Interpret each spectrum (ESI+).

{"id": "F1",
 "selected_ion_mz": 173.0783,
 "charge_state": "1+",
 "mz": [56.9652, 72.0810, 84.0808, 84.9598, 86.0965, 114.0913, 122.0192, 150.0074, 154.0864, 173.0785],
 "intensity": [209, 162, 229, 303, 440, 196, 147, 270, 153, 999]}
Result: Formula: undetermined. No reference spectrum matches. Eluted at 0.8 min.

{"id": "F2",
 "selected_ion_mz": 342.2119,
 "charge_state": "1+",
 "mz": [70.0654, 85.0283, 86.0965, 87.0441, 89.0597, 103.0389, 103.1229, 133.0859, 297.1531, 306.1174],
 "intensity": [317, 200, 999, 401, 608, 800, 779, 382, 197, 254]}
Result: Tentative composition C14H32NO8+. (p = 0.74). Eluted at 0.8 min.
Peak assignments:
- 85.0283 C4H5O2+
- 87.0441 C4H7O2+
- 89.0597 C4H9O2+
- 103.0389 C4H7O3+
- 297.1531 C12H25O8+ loss of C2H7N

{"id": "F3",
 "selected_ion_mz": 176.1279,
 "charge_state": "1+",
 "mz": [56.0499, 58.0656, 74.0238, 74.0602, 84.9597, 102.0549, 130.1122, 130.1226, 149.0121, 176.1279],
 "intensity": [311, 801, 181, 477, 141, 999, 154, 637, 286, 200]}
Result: Tentatively 2-amino-4-butoxybutanoic acid, CCCCOCCC(N)C(=O)O (C8H17NO3, [M+H]+). Likely class: Carboxylic acids and derivatives. (p = 0.52). Eluted at 0.8 min.
Candidates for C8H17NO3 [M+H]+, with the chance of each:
- 2-amino-4-butoxybutanoic acid, CCCCOCCC(N)C(=O)O: 52%
- none of these: 48%
Peak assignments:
- 56.0499 C3H6N+
- 58.0656 C3H8N+
- 74.0238 C2H4NO2+
- 74.0602 C3H8NO+
- 102.0549 C4H8NO2+ loss of C4H10O
- 130.1226 C7H16NO+ loss of CH2O2
- 176.1279 C8H18NO3+ (precursor)

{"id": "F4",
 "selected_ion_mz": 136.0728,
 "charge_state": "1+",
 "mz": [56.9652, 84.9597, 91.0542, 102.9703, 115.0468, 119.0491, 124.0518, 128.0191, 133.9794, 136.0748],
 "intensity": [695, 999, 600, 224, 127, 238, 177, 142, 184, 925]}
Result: Formula: undetermined. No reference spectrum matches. Eluted at 0.9 min.

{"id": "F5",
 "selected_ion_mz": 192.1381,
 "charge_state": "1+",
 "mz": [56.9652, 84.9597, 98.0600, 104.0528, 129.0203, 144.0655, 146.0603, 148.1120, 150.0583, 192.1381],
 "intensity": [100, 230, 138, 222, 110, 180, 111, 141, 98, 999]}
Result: Tentative composition C12H18NO+. This scan alone may not settle the call. Eluted at 0.9 min.

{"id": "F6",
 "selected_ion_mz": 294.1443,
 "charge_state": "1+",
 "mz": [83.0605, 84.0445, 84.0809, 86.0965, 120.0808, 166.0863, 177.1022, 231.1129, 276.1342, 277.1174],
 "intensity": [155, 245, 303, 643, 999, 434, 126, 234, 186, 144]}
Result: Tentatively Gln-Phe, NC(=O)CCC(N)C(=O)NC(Cc1ccccc1)C(=O)O or a related isomer (C14H19N3O4, [M+H]+). Likely class: Carboxylic acids and derivatives. (p = 0.52). Eluted at 0.9 min.
Candidates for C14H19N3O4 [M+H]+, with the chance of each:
- Gln-Phe, NC(=O)CCC(N)C(=O)NC(Cc1ccccc1)C(=O)O: 42%
- Phe-Gln, NC(=O)CCC(NC(=O)C(N)Cc1ccccc1)C(=O)O: 3%
- none of these: 55%
Peak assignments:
- 83.0605 C4H7N2+
- 84.0445 C4H6NO+
- 84.0809 C5H10N+
- 86.0965 C5H12N+
- 120.0808 C8H10N+
- 166.0863 C9H12NO2+
- 177.1022 C10H13N2O+
- 231.1129 C13H15N2O2+ loss of CH5NO2
- 276.1342 C14H18N3O3+ loss of H2O
- 277.1174 C14H17N2O4+ loss of NH3

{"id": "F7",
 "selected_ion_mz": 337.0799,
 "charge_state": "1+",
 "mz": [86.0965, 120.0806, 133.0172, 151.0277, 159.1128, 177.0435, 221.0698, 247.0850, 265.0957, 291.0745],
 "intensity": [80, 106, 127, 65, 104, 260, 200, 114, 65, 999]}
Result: Likely metal adduct ion. (p = 0.57). Eluted at 0.9 min.

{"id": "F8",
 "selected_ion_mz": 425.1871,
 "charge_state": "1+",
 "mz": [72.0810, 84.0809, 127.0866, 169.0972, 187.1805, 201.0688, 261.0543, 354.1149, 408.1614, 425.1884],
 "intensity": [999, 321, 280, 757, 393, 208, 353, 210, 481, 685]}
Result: Mass differences fit NH3 to 408.1614. Low-mass fragments fit 84.0809 C5H10N+, 72.0810 C4H10N+. Possible markers: 84.0809 (lysine or pipecolate immonium). Ranked ion formulas (unconfirmed): C24H29N2O3S+ (96% of fragment height). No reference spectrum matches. Eluted at 0.9 min.

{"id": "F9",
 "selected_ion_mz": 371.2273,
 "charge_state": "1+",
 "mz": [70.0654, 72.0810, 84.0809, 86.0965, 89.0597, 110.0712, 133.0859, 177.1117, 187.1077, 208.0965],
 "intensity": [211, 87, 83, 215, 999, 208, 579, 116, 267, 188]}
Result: Low-mass fragments fit 89.0597 C4H9O2+, 86.0965 C5H12N+, 84.0809 C5H10N+, 72.0810 C4H10N+, 70.0654 C4H8N+. Possible markers: 89.0597 (polyethylene glycol unit), 86.0965 (leucine or isoleucine immonium), 70.0654 (proline immonium). Ranked ion formulas (unconfirmed): C17H31N4O5+ (93% of fragment height). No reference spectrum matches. Eluted at 0.9 min.

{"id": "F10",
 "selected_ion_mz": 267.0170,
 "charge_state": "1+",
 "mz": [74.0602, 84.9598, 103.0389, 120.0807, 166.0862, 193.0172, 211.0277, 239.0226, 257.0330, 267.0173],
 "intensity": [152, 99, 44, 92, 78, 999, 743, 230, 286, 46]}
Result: Likely metal adduct ion. (p = 0.89). Eluted at 0.9 min.

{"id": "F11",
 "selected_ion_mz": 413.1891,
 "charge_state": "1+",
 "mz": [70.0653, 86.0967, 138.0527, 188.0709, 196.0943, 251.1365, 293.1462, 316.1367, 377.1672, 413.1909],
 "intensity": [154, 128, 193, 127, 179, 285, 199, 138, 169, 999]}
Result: Tentative composition C17H30N2NaO8+. (p = 0.56). Eluted at 0.9 min.
Peak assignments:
- 70.0653 C4H8N+
- 86.0967 C5H12N+
- 138.0527 C5H9NNaO2+
- 188.0709 C11H10NO2+
- 196.0943 C8H15NNaO3+
- 251.1365 C11H20N2NaO3+
- 293.1462 C13H22N2NaO4+
- 316.1367 C12H23NNaO7+ loss of C5H7NO
- 413.1909 C17H30N2NaO8+ (precursor)

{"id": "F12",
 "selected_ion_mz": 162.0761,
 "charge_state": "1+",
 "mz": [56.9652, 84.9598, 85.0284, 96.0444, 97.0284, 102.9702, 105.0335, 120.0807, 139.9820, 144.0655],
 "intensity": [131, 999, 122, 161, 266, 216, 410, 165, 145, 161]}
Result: Likely formula C6H11NO4 ([M+H]+, ion C6H12NO4+). Much of the strong signal is not assigned to this ion. Eluted at 0.9 min.

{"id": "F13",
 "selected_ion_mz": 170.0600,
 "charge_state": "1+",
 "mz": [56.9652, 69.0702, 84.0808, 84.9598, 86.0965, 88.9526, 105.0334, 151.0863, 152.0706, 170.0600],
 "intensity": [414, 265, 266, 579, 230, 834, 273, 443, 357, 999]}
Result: Tentative composition C11H8NO+. This scan alone may not settle the call. Much of the strong signal is not assigned to this ion. Eluted at 0.9 min.

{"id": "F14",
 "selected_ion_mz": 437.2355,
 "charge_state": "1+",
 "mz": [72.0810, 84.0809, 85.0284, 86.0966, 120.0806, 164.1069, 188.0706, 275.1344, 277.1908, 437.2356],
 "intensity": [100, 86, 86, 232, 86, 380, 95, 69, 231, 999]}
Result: Tentative composition C17H29N10O4+. This spectrum alone may not be enough to confirm it. (p = 0.52). Eluted at 0.9 min.
Peak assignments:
- 72.0810 C4H10N+
- 84.0809 C5H10N+
- 85.0284 C4H5O2+
- 86.0966 C5H12N+
- 120.0806 C8H10N+
- 164.1069 C10H14NO+
- 275.1344 C8H17N7O4+•
- 437.2356 C17H29N10O4+ (precursor)

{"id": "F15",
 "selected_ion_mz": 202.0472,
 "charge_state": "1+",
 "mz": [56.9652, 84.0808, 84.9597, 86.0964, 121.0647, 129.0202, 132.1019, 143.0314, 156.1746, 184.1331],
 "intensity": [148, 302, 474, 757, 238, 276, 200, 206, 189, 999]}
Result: Tentative composition C9H9NNaO3+. Much of the strong signal is not assigned to this ion. Eluted at 0.9 min.

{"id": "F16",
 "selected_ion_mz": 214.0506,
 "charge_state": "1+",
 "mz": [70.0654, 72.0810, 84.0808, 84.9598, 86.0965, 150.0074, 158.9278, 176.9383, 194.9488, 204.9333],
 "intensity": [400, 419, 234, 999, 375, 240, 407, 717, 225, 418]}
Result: [M+Na]+ of C7H13NO3S, probably N-acetyl-dl-methionine, CSCCC(NC(C)=O)C(=O)O. Likely class: Carboxylic acids and derivatives. This ion alone may not settle the call. (p = 0.85). Eluted at 0.9 min.
Peak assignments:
- 70.0654 C4H8N+
- 72.0810 C4H10N+
- 84.0808 C5H10N+
- 86.0965 C5H12N+

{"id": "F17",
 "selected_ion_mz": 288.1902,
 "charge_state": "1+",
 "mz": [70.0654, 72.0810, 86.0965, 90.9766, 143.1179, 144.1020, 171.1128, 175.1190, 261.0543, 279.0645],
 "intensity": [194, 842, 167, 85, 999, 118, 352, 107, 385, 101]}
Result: Tentative composition C13H26N3O4+. This scan alone may not settle the call. (p = 0.80). Eluted at 0.9 min.
Candidates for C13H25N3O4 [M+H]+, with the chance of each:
- Gly-Val-Ile, CCC(C)C(NC(=O)C(NC(=O)CN)C(C)C)C(=O)O: 10%
- Gly-Val-Leu, CC(C)CC(NC(=O)C(NC(=O)CN)C(C)C)C(=O)O: 5%
- Gly-Ile-Val, CCC(C)C(NC(=O)CN)C(=O)NC(C(=O)O)C(C)C: 5%
- none of these: 80%
Peak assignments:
- 70.0654 C4H8N+
- 72.0810 C4H10N+
- 86.0965 C5H12N+
- 143.1179 C7H15N2O+
- 144.1020 C7H14NO2+
- 171.1128 C8H15N2O2+

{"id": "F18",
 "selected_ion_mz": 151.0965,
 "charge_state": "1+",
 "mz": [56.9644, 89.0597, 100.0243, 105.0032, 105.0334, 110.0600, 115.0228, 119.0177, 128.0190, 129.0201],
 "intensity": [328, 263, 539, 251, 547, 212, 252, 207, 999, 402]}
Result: Tentative composition C6H15O4+. This scan alone may not settle the call. Much of the strong signal is not assigned to this ion. Eluted at 0.9 min.

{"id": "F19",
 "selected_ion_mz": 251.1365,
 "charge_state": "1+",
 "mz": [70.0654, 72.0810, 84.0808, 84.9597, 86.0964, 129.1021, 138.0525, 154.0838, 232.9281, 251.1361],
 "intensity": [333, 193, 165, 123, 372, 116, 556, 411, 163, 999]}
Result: Tentative composition C11H20N2NaO3+. Likely class: Carboxylic acids and derivatives. (p = 0.72). Eluted at 1.0 min.
Peak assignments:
- 70.0654 C4H8N+
- 72.0810 C4H10N+
- 84.0808 C5H10N+
- 86.0964 C5H12N+
- 129.1021 C6H13N2O+
- 138.0525 C5H9NNaO2+
- 154.0838 C6H13NNaO2+ loss of C5H7NO
- 251.1361 C11H20N2NaO3+ (precursor)

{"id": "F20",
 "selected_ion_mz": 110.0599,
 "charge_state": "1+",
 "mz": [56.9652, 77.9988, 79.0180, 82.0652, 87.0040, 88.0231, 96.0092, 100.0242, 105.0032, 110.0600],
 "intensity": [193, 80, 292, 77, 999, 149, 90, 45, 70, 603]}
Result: Tentative composition C6H8NO+. This scan alone may not settle the call. Much of the strong signal is not assigned to this ion. Eluted at 1.0 min.

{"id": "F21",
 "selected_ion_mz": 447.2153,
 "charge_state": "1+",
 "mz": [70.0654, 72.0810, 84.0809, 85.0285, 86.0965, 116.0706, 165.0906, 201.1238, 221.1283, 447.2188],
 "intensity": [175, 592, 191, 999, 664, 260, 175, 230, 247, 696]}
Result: Low-mass fragments fit 116.0706 C5H10NO2+, 86.0965 C5H12N+, 85.0285 C4H5O2+, 84.0809 C5H10N+, 72.0810 C4H10N+, 70.0654 C4H8N+. Possible markers: 86.0965 (leucine or isoleucine immonium), 84.0809 (lysine or pipecolate immonium), 70.0654 (proline immonium). Ranked ion formulas (unconfirmed): C20H35N2O7S+ (100% of fragment height). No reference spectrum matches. Eluted at 1.0 min.

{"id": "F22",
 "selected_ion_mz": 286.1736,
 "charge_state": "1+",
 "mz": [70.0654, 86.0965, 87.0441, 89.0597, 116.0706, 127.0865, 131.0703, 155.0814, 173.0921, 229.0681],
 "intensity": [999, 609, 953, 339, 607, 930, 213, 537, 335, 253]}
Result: Likely formula C13H23N3O4 ([M+H]+, ion C13H24N3O4+). (p = 0.75). Eluted at 1.0 min.
Peak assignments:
- 70.0654 C4H8N+
- 86.0965 C5H12N+
- 87.0441 C4H7O2+
- 89.0597 C4H9O2+
- 116.0706 C5H10NO2+
- 127.0865 C6H11N2O+
- 131.0703 C6H11O3+
- 155.0814 C7H11N2O2+
- 173.0921 C7H13N2O3+

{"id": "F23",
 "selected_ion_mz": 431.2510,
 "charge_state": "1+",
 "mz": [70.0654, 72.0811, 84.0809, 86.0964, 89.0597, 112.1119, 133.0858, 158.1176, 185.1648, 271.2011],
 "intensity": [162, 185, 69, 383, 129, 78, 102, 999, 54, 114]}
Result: Tentative composition C19H35N4O7+. This scan alone may not settle the call. (p = 0.64). Eluted at 1.0 min.
Peak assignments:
- 70.0654 C4H8N+
- 72.0811 C4H10N+
- 84.0809 C5H10N+
- 86.0964 C5H12N+
- 89.0597 C4H9O2+
- 112.1119 C7H14N+
- 158.1176 C8H16NO2+
- 185.1648 C10H21N2O+
- 271.2011 C14H27N2O3+

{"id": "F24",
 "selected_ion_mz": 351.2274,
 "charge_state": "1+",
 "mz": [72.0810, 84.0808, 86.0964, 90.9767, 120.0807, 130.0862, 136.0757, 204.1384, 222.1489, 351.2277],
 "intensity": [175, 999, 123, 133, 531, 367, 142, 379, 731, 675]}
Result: Ranked ion formulas (unconfirmed): C19H31N2O4+ (89% of fragment height). If right, neutral C19H30N2O4, [M+H]+. Under C19H31N2O4+: main product ions: 222.1489 C13H20NO2+, 204.1384 C13H18NO+, 136.0757 C8H10NO+, 130.0862 C6H12NO2+, 120.0807 C8H10N+, 86.0964 C5H12N+, 84.0808 C5H10N+, 72.0810 C4H10N+. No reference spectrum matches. Eluted at 1.0 min.

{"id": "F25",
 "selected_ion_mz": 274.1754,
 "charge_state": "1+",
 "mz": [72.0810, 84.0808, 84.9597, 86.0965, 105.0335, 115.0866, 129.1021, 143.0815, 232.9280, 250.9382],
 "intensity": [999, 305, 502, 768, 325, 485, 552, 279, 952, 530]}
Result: Tentative composition C12H24N3O4+. This ion alone may not settle the call. (p = 0.79). Eluted at 1.0 min.
Peak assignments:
- 72.0810 C4H10N+
- 84.0808 C5H10N+
- 86.0965 C5H12N+
- 105.0335 C7H5O+
- 115.0866 C5H11N2O+
- 129.1021 C6H13N2O+
- 143.0815 C6H11N2O2+

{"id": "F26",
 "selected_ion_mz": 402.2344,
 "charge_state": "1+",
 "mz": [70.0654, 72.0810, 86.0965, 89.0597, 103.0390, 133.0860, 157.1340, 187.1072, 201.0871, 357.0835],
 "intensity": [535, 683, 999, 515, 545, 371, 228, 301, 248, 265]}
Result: Likely formula C17H31N5O6 ([M+H]+, ion C17H32N5O6+). This scan alone may not settle the call. (p = 0.74). Eluted at 1.0 min.
Peak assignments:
- 70.0654 C4H8N+
- 72.0810 C4H10N+
- 86.0965 C5H12N+
- 89.0597 C4H9O2+
- 103.0390 C4H7O3+
- 157.1340 C8H17N2O+
- 187.1072 C8H15N2O3+
- 201.0871 C8H13N2O4+

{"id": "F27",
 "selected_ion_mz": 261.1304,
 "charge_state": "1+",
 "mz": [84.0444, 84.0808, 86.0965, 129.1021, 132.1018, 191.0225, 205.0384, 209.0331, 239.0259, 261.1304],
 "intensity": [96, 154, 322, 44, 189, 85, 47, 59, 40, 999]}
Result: Low-mass fragments fit 86.0965 C5H12N+, 84.0808 C5H10N+, 84.0444 C4H6NO+. Possible markers: 86.0965 (leucine or isoleucine immonium), 84.0808 (lysine or pipecolate immonium), 84.0444 (glutamate or glutamine fragment). Formula: undetermined. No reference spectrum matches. Eluted at 1.0 min.

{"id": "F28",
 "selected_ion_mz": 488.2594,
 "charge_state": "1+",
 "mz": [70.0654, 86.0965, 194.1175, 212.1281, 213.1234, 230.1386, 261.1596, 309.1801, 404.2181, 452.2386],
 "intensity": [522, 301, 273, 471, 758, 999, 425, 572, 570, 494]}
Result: Likely formula C22H37N3O9 ([M+H]+, ion C22H38N3O9+). (p = 0.83). Eluted at 1.0 min.
Candidates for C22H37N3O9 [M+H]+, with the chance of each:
- CC(C)CC(NCC(=O)C(O)C(O)C(O)CO)C(=O)N1CCCC1C(=O)N1CCCC1C(=O)O (in silico): 9%
- CCC(C)C(NCC(=O)C(O)C(O)C(O)CO)C(=O)N1CCCC1C(=O)N1CCCC1C(=O)O (in silico): 5%
- none of these: 86%
Peak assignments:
- 70.0654 C4H8N+
- 86.0965 C5H12N+
- 194.1175 C11H16NO2+
- 212.1281 C11H18NO3+
- 213.1234 C10H17N2O3+
- 230.1386 C11H20NO4+
- 261.1596 C15H21N2O2+
- 309.1801 C16H25N2O4+
- 404.2181 C21H30N3O5+ loss of CH8O4
- 452.2386 C22H34N3O7+ loss of 2 H2O

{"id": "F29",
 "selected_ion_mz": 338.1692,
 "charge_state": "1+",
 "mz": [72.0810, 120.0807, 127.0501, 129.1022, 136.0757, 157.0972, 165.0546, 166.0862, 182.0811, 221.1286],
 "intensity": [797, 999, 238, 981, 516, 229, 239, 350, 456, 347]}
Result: Tentatively Val-Gly-Tyr, CC(C)C(N)C(=O)NCC(=O)NC(Cc1ccc(O)cc1)C(=O)O or a related isomer (C16H23N3O5, [M+H]+). (p = 0.52). Eluted at 1.0 min.
Candidates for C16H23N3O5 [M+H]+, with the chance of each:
- Val-Gly-Tyr, CC(C)C(N)C(=O)NCC(=O)NC(Cc1ccc(O)cc1)C(=O)O: 34%
- Gly-Val-Tyr, CC(C)C(NC(=O)CN)C(=O)NC(Cc1ccc(O)cc1)C(=O)O: 8%
- none of these: 58%
Peak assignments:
- 72.0810 C4H10N+
- 120.0807 C8H10N+
- 127.0501 C5H7N2O2+
- 129.1022 C6H13N2O+
- 136.0757 C8H10NO+
- 157.0972 C7H13N2O2+
- 165.0546 C9H9O3+
- 166.0862 C9H12NO2+
- 182.0811 C9H12NO3+
- 221.1286 C12H17N2O2+

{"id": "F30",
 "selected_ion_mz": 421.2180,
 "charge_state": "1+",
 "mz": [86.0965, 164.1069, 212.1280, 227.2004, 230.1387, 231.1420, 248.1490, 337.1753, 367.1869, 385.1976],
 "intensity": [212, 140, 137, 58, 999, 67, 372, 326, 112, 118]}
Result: Mass differences fit 2 H2O to 385.1976, 3 H2O to 367.1869. Ranked ion formulas (unconfirmed): C18H33N2O9+ (96% of fragment height). If right, neutral C18H32N2O9, [M+H]+. Under C18H33N2O9+: peaks explained: 385.1976 C18H29N2O7+, 367.1869 C18H27N2O6+, 337.1753 C17H25N2O5+, 248.1490 C11H22NO5+, 230.1387 C11H20NO4+, 227.2004 C14H27O2+, 212.1280 C11H18NO3+, 164.1069 C10H14NO+, 86.0965 C5H12N+. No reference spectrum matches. Eluted at 1.0 min.

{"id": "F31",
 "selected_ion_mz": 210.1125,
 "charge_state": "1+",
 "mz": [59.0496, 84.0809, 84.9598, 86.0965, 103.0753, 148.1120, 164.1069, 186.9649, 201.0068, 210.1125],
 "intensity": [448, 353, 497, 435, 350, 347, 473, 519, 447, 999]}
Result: Likely formula C11H15NO3 ([M+H]+, ion C11H16NO3+). This scan alone may not settle the call. (p = 0.74). Eluted at 1.1 min.
Peak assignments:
- 59.0496 C3H7O+
- 84.0809 C5H10N+
- 86.0965 C5H12N+
- 103.0753 C5H11O2+
- 148.1120 C10H14N+ loss of CH2O3
- 164.1069 C10H14NO+ loss of CH2O2
- 210.1125 C11H16NO3+ (precursor)

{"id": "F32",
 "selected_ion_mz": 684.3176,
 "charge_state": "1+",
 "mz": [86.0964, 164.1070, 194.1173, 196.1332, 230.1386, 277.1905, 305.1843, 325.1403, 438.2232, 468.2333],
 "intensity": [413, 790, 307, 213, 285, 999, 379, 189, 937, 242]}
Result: Low-mass fragments fit 86.0964 C5H12N+. Possible markers: 86.0964 (leucine or isoleucine immonium). Ranked ion formulas (unconfirmed): C28H50N3O16+ (100% of fragment height). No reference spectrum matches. Eluted at 1.1 min.

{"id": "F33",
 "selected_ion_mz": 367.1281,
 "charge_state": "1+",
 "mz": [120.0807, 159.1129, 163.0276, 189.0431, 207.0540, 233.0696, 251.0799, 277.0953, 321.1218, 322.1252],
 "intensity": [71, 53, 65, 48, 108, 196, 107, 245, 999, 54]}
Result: Mass differences fit CH2O2 to 321.1218. Low-mass fragments fit 120.0807 C8H10N+. Ranked ion formulas (unconfirmed): C12H23N4O7S+ (91% of fragment height). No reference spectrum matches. Eluted at 1.1 min.

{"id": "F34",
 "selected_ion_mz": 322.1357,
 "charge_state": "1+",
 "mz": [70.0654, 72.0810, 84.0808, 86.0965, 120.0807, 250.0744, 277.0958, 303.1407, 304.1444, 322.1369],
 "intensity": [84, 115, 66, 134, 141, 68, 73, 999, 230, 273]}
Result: Low-mass fragments fit 120.0807 C8H10N+, 86.0965 C5H12N+, 84.0808 C5H10N+, 72.0810 C4H10N+, 70.0654 C4H8N+. Formula: undetermined. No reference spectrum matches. Eluted at 1.1 min.

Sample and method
Species: Homo sapiens
Instrument: Q Exactive
Study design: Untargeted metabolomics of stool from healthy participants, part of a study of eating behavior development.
Method: C18 RP-UHPLC, Q Exactive, positive mode
Material: stool
Clinical group: healthy
Extract: ethanol-water (9:1)
Title: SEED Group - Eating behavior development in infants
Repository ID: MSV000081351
